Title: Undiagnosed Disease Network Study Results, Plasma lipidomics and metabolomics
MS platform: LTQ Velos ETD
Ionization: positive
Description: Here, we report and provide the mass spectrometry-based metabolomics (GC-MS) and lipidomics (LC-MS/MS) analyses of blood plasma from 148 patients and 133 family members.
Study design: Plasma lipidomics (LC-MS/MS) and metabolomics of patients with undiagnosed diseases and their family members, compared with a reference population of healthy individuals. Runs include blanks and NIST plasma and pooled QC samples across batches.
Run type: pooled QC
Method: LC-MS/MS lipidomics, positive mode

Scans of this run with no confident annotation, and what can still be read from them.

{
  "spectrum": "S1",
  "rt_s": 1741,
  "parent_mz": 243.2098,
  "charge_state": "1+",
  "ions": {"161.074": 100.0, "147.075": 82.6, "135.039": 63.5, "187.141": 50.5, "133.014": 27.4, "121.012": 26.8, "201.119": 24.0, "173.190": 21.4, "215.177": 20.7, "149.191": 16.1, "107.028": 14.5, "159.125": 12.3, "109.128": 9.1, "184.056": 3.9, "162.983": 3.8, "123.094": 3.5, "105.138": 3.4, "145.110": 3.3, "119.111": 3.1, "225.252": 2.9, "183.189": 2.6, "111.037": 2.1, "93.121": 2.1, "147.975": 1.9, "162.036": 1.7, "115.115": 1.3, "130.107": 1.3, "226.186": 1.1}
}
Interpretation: The ion is C18H27+. This scan alone may not settle the call. Much of the strong signal is not assigned to this ion.

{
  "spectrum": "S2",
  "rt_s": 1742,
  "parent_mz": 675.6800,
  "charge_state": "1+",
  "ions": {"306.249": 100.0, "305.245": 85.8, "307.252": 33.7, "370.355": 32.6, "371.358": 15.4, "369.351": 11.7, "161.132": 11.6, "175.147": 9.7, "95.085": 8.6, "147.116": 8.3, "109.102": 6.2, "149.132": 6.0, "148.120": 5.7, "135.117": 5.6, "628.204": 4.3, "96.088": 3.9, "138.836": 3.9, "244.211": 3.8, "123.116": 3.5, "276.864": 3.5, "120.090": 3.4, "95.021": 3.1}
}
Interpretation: Low-mass fragments fit 161.132 C12H17+, 149.132 C11H17+, 147.116 C11H15+, 135.117 C10H15+, 109.102 C8H13+, 95.085 C7H11+.

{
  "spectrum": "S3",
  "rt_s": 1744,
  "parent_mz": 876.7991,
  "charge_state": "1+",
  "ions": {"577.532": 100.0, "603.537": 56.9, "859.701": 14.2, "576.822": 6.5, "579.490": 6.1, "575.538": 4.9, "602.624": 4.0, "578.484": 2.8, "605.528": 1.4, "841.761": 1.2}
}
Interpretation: The ion is C55H106NO6+.

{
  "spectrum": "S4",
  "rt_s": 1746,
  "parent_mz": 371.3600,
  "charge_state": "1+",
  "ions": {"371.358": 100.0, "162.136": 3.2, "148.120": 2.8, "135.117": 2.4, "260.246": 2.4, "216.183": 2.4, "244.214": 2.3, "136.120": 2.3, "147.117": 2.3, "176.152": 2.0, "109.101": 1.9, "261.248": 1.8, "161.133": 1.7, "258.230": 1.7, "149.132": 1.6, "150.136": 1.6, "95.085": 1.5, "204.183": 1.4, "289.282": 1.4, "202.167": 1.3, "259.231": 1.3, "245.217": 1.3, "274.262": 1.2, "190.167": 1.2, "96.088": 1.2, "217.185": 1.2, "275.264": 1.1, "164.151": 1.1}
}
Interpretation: Low-mass fragments fit 161.133 C12H17+, 149.132 C11H17+, 147.117 C11H15+, 135.117 C10H15+, 109.101 C8H13+, 95.085 C7H11+.

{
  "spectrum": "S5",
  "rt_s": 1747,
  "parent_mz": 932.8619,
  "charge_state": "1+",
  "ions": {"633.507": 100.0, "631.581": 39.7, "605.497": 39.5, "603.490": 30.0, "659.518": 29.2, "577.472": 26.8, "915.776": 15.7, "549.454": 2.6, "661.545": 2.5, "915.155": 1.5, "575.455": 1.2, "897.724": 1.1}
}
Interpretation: The ion is C59H114NO6+. This scan alone may not settle the call. Much of the strong signal is not assigned to this ion.

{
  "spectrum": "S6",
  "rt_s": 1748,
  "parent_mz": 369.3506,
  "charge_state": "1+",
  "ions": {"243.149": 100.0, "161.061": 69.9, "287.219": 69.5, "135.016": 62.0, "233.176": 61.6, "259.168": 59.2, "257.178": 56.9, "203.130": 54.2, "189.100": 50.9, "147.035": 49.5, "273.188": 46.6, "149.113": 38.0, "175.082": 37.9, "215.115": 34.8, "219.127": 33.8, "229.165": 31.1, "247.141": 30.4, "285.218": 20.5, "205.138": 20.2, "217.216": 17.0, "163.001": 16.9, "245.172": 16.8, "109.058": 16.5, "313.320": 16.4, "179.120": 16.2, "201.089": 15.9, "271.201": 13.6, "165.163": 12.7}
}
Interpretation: Tentative composition C27H45+. This scan alone may not settle the call. Much of the strong signal is not assigned to this ion.

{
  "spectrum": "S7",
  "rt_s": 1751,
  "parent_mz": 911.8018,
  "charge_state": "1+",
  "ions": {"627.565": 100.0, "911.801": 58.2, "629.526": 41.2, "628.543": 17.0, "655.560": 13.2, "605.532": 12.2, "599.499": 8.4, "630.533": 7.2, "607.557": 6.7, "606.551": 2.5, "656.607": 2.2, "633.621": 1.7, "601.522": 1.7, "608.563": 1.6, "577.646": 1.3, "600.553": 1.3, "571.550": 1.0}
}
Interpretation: The ion is C57H108NaO6+. This scan alone may not settle the call.

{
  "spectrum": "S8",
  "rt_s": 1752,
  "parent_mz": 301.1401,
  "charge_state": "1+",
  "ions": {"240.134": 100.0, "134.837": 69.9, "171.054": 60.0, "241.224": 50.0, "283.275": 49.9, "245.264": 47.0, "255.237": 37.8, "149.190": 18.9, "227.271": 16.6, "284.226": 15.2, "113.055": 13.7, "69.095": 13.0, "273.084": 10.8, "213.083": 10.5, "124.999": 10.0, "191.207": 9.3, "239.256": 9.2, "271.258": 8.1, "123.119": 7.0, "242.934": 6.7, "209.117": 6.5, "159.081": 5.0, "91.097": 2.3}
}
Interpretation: Tentative composition C16H22NaO4+. This scan alone may not settle the call.

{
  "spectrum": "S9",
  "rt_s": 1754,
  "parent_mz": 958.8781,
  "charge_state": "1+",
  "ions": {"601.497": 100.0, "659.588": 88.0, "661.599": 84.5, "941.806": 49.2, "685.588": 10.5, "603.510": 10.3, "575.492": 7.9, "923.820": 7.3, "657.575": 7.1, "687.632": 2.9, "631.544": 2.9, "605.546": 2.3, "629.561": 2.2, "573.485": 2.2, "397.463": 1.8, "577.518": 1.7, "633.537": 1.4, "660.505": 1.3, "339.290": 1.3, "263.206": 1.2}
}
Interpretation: Tentative composition C61H116NO6+. This scan alone may not settle the call.

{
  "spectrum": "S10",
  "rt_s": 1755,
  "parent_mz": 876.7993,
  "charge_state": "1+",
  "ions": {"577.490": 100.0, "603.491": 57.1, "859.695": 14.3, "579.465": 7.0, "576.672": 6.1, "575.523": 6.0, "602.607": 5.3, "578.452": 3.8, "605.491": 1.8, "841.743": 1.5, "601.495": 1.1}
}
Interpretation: The ion is C55H106NO6+. This scan alone may not settle the call. Much of the strong signal is not assigned to this ion.

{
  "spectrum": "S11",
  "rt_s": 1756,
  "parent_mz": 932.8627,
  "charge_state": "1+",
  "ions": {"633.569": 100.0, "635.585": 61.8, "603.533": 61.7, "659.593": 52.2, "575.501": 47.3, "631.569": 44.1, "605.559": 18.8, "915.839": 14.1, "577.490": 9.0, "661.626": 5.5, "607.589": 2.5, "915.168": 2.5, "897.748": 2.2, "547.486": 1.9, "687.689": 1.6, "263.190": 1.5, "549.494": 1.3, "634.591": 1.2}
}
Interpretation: The ion is C59H114NO6+. Likely class: Glycerolipids. This scan alone may not settle the call.
Peak formulas, by exact mass: 915.839 C59H111O6+ loss of NH3; 633.569 C40H75NO4+•; 603.533 C39H71O4+; 575.501 C37H67O4+

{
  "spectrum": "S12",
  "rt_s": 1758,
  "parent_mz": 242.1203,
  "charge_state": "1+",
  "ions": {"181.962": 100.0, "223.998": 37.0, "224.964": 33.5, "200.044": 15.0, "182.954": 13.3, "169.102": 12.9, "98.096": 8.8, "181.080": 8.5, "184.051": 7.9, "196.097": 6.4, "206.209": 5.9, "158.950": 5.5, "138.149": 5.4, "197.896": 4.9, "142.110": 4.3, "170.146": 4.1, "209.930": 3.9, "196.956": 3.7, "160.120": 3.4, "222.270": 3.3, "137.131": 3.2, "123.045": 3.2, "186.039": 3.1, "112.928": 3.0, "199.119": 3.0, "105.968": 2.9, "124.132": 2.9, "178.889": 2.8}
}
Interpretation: Low-mass fragments fit 98.096 C6H12N+.

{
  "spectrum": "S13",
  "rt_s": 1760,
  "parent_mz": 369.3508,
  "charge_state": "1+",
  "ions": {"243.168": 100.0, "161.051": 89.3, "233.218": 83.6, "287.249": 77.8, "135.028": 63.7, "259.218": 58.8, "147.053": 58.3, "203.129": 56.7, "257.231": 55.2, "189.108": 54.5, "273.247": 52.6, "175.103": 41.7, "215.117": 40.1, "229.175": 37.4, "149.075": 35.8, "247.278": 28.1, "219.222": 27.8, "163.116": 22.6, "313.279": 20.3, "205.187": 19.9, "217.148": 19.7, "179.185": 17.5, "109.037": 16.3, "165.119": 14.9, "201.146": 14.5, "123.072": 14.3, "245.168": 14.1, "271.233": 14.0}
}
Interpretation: Tentative composition C27H45+. This scan alone may not settle the call. Much of the strong signal is not assigned to this ion.

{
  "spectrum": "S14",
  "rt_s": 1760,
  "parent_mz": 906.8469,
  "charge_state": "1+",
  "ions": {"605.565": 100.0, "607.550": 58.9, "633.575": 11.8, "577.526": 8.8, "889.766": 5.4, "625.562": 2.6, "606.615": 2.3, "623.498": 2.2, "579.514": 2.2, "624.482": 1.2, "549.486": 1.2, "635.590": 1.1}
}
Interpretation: Tentative composition C57H112NO6+. This scan alone may not settle the call. Much of the strong signal is not assigned to this ion.

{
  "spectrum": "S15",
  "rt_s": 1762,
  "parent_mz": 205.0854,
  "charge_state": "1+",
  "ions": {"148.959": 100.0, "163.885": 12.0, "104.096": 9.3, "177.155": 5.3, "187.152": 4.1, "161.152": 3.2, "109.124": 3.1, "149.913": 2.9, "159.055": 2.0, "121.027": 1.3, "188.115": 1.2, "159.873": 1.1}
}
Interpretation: Tentative composition C12H13O3+. This scan alone may not settle the call. Much of the strong signal is not assigned to this ion.

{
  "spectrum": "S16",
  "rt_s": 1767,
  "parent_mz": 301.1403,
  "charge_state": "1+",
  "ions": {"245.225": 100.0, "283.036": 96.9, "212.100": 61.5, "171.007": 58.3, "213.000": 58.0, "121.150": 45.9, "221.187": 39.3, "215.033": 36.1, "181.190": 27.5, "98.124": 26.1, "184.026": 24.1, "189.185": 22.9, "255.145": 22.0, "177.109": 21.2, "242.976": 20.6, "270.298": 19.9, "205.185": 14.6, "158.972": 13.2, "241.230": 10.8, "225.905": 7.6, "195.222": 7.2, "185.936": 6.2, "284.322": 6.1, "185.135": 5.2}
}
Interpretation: Tentative composition C16H22NaO4+. This scan alone may not settle the call.

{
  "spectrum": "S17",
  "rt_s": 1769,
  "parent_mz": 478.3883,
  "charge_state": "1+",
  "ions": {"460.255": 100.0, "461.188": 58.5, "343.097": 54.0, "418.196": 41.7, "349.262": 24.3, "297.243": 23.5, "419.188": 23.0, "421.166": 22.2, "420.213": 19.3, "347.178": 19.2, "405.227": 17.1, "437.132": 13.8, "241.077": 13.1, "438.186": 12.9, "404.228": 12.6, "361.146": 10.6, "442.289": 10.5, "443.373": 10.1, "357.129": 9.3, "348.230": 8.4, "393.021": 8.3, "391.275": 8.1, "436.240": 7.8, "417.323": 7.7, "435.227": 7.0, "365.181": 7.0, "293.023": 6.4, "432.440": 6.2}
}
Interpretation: Tentative composition C29H52NO4+. Much of the strong signal is not assigned to this ion.

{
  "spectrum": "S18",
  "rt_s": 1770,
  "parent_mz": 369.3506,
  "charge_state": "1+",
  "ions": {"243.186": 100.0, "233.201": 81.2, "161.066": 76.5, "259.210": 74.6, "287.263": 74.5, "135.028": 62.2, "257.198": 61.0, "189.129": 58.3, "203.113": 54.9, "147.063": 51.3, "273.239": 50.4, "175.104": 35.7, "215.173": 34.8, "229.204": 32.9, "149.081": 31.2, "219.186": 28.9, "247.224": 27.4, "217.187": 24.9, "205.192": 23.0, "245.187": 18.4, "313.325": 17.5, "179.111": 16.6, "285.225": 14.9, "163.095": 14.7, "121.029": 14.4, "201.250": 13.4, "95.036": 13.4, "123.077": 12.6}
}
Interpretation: Tentative composition C27H45+. This scan alone may not settle the call. Much of the strong signal is not assigned to this ion.

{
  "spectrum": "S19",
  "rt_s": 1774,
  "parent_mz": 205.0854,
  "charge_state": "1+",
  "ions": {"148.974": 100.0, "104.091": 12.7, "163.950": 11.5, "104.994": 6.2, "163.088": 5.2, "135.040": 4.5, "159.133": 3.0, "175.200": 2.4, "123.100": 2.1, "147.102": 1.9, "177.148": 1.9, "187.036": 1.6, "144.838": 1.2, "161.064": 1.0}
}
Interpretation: Tentative composition C12H13O3+. This scan alone may not settle the call. Much of the strong signal is not assigned to this ion.
